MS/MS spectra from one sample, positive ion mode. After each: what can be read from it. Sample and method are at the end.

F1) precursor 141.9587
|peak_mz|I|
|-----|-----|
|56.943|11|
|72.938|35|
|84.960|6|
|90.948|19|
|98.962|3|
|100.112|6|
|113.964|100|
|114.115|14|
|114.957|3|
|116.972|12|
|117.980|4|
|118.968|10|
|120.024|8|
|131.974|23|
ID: Likely inorganic or metal-containing ion. (p = 0.80). It comes off at 0.2 min.

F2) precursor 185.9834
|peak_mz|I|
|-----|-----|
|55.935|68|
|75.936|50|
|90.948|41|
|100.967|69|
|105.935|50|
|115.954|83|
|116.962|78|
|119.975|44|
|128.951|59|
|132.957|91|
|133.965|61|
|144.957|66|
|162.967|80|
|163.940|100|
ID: Likely inorganic or metal-containing ion. (p = 0.80). It comes off at 0.2 min.

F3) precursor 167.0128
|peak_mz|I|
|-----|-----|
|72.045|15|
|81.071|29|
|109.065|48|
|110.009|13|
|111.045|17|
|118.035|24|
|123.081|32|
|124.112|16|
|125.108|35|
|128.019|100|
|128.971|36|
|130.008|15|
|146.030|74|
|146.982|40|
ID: Reads as calcium adduct ion (CaC5H7N2O2+). This scan alone may not settle the call. (p = 0.87). It comes off at 0.2 min.

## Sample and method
Instrument: Q Exactive
Study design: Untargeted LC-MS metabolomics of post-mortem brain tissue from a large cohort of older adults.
Run type: blank
Title: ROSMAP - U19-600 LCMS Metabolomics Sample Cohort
Keywords: brain
